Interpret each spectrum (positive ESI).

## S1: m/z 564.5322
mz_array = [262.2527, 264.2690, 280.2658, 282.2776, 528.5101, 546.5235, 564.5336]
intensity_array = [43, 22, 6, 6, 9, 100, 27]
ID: Neutral losses: H2O to 546.5235. Fragment formulas: 546.5235 C36H68NO2+, 282.2776 C18H36NO+, 280.2658 C18H34NO+, 264.2690 C18H34N+, 262.2527 C18H32N+. Tentatively the lipid Cer 36:2;O2 (C36H69NO3, [M+H]+). Confidence 0.58. It comes off at 414 s.

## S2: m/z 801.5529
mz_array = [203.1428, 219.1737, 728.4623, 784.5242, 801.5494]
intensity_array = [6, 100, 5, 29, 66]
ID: Fragments: 784.5242 C48H70N3O6+, 728.4623 C44H62N3O6+, 203.1428 C14H19O+. [M+NH4]+ of C48H69N3O6; best candidate, uncertain: Irganox 3114, CC(C)(C)c1cc(Cn2c(=O)n(Cc3cc(C(C)(C)C)c(O)c(C(C)(C)C)c3)c(=O)n(Cc3cc(C(C)(C)C)c(O)c(C(C)(C)C)c3)c2=O)cc(C(C)(C)C)c1O. Class: Benzene and substituted derivatives. Confidence 0.66. It comes off at 331 s.
Structure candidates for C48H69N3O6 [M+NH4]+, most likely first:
- Irganox 3114, CC(C)(C)c1cc(Cn2c(=O)n(Cc3cc(C(C)(C)C)c(O)c(C(C)(C)C)c3)c(=O)n(Cc3cc(C(C)(C)C)c(O)c(C(C)(C)C)c3)c2=O)cc(C(C)(C)C)c1O 66%
- something else 34%

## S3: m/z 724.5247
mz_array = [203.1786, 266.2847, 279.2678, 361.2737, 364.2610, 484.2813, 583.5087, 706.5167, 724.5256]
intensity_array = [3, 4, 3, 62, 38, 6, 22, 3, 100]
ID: Neutral losses: C2H8NO4P to 583.5087. Assigned ions: 583.5087 C39H67O3+, 484.2813 C25H43NO6P+, 361.2737 C23H37O3+, 266.2847 C18H36N+. Tentatively the lipid PE O-36:5 (C41H74NO7P, [M+H]+). Confidence 0.59. It comes off at 390 s.

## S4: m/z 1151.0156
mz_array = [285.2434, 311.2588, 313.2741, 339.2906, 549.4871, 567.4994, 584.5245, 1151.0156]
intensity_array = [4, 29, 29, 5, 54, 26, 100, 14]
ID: Ion formula C70H136NO10+; adduct and structure open. Another ion of the same compound would help confirm this. Some main peaks are unassigned, so the spectrum may be mixed. It comes off at 439 s.

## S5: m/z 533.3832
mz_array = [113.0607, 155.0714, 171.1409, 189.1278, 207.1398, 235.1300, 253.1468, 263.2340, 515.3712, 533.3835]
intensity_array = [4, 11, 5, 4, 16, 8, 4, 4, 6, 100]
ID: No annotation. It comes off at 359 s.

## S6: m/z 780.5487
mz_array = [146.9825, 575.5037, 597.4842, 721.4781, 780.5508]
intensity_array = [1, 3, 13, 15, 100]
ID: Neutral losses: C3H9N to 721.4781. Fragments: 721.4781 C39H71NaO8P+, 146.9825 C2H5NaO4P+. Ion C42H80NNaO8P+, likely [M+Na]+ of C42H80NO8P; structure open. Confidence 0.80. It comes off at 367 s.

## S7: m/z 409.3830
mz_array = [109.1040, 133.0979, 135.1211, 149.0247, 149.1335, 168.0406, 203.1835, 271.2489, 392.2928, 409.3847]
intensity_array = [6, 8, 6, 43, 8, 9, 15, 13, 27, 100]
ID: Low-mass fragments fit 149.1335 C11H17+. It comes off at 360 s.

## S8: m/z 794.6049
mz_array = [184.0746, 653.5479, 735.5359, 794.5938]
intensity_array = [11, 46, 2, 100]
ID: Ion C46H85NO7P+, likely [M+H]+ of C46H84NO7P; structure open. Confidence 0.83. It comes off at 421 s.

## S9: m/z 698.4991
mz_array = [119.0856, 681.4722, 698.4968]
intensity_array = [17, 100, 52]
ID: Neutral losses: NH3 to 681.4722. Fragment formulas: 681.4722 C42H65O7+, 119.0856 C9H11+. Tentative composition C42H68NO7+. Confidence 0.58. It comes off at 361 s.
Structure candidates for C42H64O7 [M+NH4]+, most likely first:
- CCCCCCCCCCCCCCCCCC(=O)OCC(O)C1OC(c2ccc(C)c(C)c2)OC2COC(c3ccc(C)c(C)c3)OC21 14%
- something else 86%

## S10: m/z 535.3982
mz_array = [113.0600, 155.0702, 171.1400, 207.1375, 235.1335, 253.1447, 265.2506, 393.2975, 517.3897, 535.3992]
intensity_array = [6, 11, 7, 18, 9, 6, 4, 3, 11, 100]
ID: Neutral losses: H2O to 517.3897. Assigned ions: 517.3897 C32H53O5+, 207.1375 C13H19O2+, 155.0702 C8H11O3+. Ion C32H55O6+, likely [M+H]+ of C32H54O6; structure open. Confidence 0.88. It comes off at 391 s.

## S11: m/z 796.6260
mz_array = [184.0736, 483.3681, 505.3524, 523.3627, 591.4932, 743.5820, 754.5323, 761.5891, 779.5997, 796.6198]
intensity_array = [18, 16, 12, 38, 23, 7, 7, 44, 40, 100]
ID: Neutral losses: NH3 to 779.5997, H2O + NH3 to 761.5891. It comes off at 351 s.

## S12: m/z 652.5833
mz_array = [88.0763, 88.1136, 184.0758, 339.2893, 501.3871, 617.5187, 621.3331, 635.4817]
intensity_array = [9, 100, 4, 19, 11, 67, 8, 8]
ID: Low-mass fragments fit 88.1136 C5H14N+, 88.0763 C4H10NO+. It comes off at 414 s.

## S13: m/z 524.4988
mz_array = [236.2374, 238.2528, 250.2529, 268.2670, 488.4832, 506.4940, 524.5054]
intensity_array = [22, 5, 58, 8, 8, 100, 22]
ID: Neutral losses: H2O to 506.4940. Fragments: 506.4940 C33H64NO2+, 488.4832 C33H62NO+, 250.2529 C17H32N+, 236.2374 C16H30N+. Tentatively the lipid Cer 33:1;O2 (C33H65NO3, [M+H]+). Confidence 0.52. It comes off at 386 s.

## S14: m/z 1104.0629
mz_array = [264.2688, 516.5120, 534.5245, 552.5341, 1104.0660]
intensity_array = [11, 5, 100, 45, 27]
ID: Main product ions: 516.5120 C35H66NO+, 264.2688 C18H34N+. Tentative composition C70H139N2O6+. Some main peaks are unassigned, so the spectrum may be mixed. It comes off at 423 s.

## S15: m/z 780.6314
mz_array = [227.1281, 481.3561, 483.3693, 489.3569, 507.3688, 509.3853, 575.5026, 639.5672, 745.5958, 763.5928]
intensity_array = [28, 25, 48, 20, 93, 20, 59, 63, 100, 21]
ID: Neutral losses: H2O + NH3 to 745.5958. Tentative composition C46H86NO8+. It comes off at 427 s.

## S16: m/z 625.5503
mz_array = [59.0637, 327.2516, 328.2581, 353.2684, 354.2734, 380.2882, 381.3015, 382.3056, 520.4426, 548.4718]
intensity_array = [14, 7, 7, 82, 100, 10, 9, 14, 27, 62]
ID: Tentative composition C37H73N2O5+. Another ion of the same compound would help confirm this. Confidence 0.80. It comes off at 440 s.

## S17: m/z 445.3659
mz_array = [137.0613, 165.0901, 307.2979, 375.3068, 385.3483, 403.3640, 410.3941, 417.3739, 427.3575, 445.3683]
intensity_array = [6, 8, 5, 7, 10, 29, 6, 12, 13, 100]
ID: Neutral losses: H2O to 427.3575, CO to 417.3739, C2H4O2 to 385.3483. Ion formula C29H49O3+; adduct and structure open. This scan alone may not settle the call. Confidence 0.96. It comes off at 381 s.
Structure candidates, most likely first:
- CC(=O)Oc1cc(C)c2c(c1)CCC(C)(CCCC(C)CCCC(C)CCCC(C)C)O2 as [M+H]+ 14%
- Alpha-Tocospiro A, CC(=O)C1(O)C(C)=C(C)C(=O)C12CCC(C)(CCCC(C)CCCC(C)CCCC(C)C)O2 as [M+H-H2O]+ 3%
- something else 83%

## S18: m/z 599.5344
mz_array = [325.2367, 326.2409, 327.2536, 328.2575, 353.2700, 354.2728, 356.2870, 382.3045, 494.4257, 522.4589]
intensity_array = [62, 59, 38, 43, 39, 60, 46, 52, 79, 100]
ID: Ion formula C35H71N2O5+; adduct and structure open. Another ion of the same compound would help confirm this. It comes off at 435 s.

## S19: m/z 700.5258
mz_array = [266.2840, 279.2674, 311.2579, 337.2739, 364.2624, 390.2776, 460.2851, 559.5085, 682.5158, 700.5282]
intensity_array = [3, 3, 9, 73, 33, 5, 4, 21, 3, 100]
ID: Neutral losses: C2H8NO4P to 559.5085. Peaks explained: 559.5085 C37H67O3+, 337.2739 C21H37O3+. Tentatively the lipid PE O-34:3 (C39H74NO7P, [M+H]+). Confidence 0.57. It comes off at 391 s.

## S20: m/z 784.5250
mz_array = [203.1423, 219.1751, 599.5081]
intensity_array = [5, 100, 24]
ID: Ion C48H70N3O6+, likely [M+H]+ of C48H69N3O6; structure open. Confidence 0.72. It comes off at 336 s.
Structure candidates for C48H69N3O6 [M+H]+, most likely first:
- Irganox 3114, CC(C)(C)c1cc(Cn2c(=O)n(Cc3cc(C(C)(C)C)c(O)c(C(C)(C)C)c3)c(=O)n(Cc3cc(C(C)(C)C)c(O)c(C(C)(C)C)c3)c2=O)cc(C(C)(C)C)c1O 30%
- something else 70%

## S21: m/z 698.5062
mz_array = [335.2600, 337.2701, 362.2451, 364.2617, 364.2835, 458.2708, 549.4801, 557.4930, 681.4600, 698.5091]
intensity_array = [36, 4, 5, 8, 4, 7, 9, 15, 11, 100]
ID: Neutral losses: C2H8NO4P to 557.4930. Fragments: 557.4930 C37H65O3+, 458.2708 C23H41NO6P+, 364.2835 C22H38NO3+, 362.2451 C18H37NO4P+, 335.2600 C21H35O3+. Ion C39H73NO7P+, likely [M+H]+ of C39H72NO7P; structure open. Class: Glycerophospholipids. Confidence 0.90. It comes off at 373 s.

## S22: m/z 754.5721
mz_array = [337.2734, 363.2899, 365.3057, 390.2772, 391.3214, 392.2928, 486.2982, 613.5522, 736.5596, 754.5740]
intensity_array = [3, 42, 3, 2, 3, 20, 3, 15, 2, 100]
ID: Neutral losses: C2H8NO4P to 613.5522. Peaks explained: 391.3214 C25H43O3+, 365.3057 C23H41O3+, 363.2899 C23H39O3+, 337.2734 C21H37O3+. Tentatively the lipid PE O-38:4 (C43H80NO7P, [M+H]+). Confidence 0.60. It comes off at 436 s.

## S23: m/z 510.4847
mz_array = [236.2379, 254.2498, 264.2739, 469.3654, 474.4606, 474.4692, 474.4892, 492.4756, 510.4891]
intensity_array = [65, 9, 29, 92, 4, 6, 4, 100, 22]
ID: Neutral losses: H2O to 492.4756. Fragment formulas: 492.4756 C32H62NO2+, 254.2498 C16H32NO+, 236.2379 C16H30N+. Tentatively the lipid Cer 32:1;O2 (C32H63NO3, [M+H]+). Confidence 0.51. It comes off at 366 s.

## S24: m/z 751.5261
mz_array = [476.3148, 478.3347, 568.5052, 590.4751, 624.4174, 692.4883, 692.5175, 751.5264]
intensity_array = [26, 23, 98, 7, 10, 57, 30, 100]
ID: Tentatively the lipid PS 32:1 (C38H72NO10P, [M+NH4]+). This scan alone may not settle the call. Confidence 0.57. It comes off at 356 s.

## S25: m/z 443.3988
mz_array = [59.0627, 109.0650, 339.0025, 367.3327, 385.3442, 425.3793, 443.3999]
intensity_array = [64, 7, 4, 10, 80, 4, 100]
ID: Fragment formulas: 385.3442 C27H45O+, 109.0650 C7H9O+. Tentative composition C29H51N2O+. Confidence 0.82. It comes off at 343 s.

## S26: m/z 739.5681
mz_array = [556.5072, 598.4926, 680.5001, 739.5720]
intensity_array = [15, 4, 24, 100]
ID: Neutral losses: C3H9N to 680.5001. Ion C40H81N2NaO6P+, likely [M+Na]+ of C40H81N2O6P; structure open. Confidence 0.88. It comes off at 363 s.

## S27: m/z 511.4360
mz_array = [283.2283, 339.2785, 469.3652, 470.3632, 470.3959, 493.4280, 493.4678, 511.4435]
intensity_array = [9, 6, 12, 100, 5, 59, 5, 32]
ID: Neutral losses: H2O to 493.4280. Peaks explained: 493.4280 C31H57O4+, 283.2283 C17H31O3+. Ion formula C31H59O5+; adduct and structure open. It comes off at 369 s.

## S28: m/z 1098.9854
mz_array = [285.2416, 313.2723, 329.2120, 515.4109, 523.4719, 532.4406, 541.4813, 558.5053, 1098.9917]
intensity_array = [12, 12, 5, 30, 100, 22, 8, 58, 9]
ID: Ion formula C66H132NO10+; adduct and structure open. Another ion of the same compound would help confirm this. Some main peaks are unassigned, so the spectrum may be mixed. It comes off at 436 s.

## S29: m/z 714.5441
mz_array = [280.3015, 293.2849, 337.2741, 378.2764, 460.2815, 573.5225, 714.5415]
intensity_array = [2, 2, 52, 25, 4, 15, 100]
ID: Tentative composition C40H77NO7P+. It comes off at 411 s.

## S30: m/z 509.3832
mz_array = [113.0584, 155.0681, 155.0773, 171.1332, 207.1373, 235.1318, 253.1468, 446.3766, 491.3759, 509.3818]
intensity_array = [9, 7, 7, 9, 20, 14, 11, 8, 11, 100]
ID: Neutral losses: H2O to 491.3759. Ion C30H53O6+, likely [M+H]+ of C30H52O6; structure open. This scan alone may not settle the call. Confidence 0.75. It comes off at 389 s.

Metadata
Source: Homo sapiens
Run details: material: white adipose tissue; method: positive ion mode; dose: 1 uM; time: 7 days
Project: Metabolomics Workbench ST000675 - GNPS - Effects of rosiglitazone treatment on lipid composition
